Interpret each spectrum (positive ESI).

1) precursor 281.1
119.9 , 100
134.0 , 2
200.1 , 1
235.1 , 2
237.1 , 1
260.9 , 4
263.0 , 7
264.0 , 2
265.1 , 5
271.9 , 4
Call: Best ion formula, uncertain: C13H17N2O5+. This spectrum alone may not be enough to confirm it. Retention 28.4 min. CE 35.

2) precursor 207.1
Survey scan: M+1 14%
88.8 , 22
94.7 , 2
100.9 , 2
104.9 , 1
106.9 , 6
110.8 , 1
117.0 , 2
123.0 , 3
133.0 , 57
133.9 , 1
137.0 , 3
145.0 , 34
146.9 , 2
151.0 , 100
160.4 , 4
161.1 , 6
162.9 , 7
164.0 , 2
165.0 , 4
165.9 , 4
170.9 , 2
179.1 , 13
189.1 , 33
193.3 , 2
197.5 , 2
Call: Best ion formula, uncertain: C11H15N2O2+. This spectrum alone may not be enough to confirm it. Retention 29.2 min. CE 35.

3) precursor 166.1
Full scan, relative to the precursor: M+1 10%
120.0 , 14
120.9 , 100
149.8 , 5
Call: Best ion formula, uncertain: C9H12NO2+. This spectrum alone may not be enough to confirm it. Retention 29.3 min. CE 35.

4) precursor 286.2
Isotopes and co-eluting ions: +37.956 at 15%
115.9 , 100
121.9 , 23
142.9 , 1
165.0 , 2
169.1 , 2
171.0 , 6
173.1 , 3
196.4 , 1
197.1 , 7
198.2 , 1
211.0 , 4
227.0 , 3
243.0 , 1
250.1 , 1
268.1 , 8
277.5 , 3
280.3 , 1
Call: Best ion formula, uncertain: C13H24N3O4+. This spectrum alone may not be enough to confirm it. Retention 29.8 min. CE 35.

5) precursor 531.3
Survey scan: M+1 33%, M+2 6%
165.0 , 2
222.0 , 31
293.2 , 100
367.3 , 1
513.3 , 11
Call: Best ion formula, uncertain: C28H43N4O6+. This spectrum alone may not be enough to confirm it. Confidence 0.78. Retention 30.0 min. CE 35.
Chance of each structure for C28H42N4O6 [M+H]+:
- Kukoamine A, O=C(CCc1ccc(O)c(O)c1)NCCCNCCCCNCCCNC(=O)CCc1ccc(O)c(O)c1 0.52
- Kukoamine B, NCCCN(CCCCNCCCNC(=O)CCc1ccc(O)c(O)c1)C(=O)CCc1ccc(O)c(O)c1 0.15
- other 0.33

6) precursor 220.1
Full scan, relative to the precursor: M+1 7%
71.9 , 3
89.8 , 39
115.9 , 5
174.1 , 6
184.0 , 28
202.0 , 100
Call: Best ion formula, uncertain: C9H18NO5+. This spectrum alone may not be enough to confirm it. Retention 30.3 min. CE 35.

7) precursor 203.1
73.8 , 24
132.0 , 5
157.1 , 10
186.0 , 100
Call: Best ion formula, uncertain: C9H19N2O3+. This spectrum alone may not be enough to confirm it. Retention 30.5 min. CE 35.

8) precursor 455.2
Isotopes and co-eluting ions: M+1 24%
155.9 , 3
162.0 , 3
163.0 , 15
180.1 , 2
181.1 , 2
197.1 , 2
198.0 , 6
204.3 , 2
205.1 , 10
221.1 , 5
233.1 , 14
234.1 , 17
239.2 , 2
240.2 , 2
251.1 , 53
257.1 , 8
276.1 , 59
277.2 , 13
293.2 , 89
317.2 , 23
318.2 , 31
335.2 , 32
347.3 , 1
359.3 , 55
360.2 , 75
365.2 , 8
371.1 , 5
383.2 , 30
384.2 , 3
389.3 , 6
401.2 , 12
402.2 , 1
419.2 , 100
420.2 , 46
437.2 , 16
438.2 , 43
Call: Best ion formula, uncertain: C20H31N4O8+. This spectrum alone may not be enough to confirm it. Confidence 0.58. Retention 31.0 min. CE 35.

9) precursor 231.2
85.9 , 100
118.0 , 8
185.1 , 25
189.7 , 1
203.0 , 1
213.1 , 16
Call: Best ion formula, uncertain: C11H23N2O3+. This spectrum alone may not be enough to confirm it. Retention 32.4 min. CE 35.

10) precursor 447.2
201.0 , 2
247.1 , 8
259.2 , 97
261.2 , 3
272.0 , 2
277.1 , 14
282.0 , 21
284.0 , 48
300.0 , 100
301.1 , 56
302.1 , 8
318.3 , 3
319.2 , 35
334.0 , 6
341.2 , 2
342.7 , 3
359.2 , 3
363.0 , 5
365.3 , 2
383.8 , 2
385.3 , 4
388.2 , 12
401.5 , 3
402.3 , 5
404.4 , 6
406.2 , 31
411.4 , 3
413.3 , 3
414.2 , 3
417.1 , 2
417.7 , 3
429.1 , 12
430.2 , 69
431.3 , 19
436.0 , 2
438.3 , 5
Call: Best ion formula, uncertain: C18H31N4O9+. This spectrum alone may not be enough to confirm it. Retention 32.8 min. CE 35.

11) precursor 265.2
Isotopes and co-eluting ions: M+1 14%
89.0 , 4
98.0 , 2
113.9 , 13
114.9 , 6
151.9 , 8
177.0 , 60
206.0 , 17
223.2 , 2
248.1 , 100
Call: Best ion formula, uncertain: C14H21N2O3+. This spectrum alone may not be enough to confirm it. Retention 34.7 min. CE 35.

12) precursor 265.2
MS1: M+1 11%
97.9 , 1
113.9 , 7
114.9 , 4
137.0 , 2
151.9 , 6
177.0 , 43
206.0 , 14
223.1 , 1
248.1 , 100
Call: Best ion formula, uncertain: C14H21N2O3+. This spectrum alone may not be enough to confirm it. Retention 35.7 min. CE 35.

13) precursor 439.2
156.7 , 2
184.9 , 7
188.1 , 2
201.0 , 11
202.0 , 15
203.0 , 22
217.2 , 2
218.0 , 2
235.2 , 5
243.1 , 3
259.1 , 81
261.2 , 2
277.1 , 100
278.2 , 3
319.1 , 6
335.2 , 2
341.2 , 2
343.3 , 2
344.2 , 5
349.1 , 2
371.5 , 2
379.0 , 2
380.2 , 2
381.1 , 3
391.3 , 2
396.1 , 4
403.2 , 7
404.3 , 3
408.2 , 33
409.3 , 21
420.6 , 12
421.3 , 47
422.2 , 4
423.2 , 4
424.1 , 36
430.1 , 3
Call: Best ion formula, uncertain: C21H27O10+. This spectrum alone may not be enough to confirm it. Retention 36.1 min. CE 35.

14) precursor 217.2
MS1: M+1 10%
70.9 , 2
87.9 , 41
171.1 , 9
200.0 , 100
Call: Best ion formula, uncertain: C10H21N2O3+. This spectrum alone may not be enough to confirm it. Retention 37.3 min. CE 35.

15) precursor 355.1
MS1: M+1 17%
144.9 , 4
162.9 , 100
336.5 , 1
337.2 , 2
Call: Best ion formula, uncertain: C16H19O9+. This spectrum alone may not be enough to confirm it. Retention 37.4 min. CE 35.

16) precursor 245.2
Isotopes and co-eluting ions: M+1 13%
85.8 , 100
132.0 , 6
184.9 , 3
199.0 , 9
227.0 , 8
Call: Best ion formula, uncertain: C12H25N2O3+. This spectrum alone may not be enough to confirm it. Retention 37.5 min. CE 35.

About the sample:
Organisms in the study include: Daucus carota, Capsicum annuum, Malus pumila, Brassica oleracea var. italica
Instrument: LTQ-FT (Thermo Fisher Scientific)
Sample metadata: isolate: KDRI2022_SE62_KP008; tissue: fruit; organism: Capsicum annuum
Title: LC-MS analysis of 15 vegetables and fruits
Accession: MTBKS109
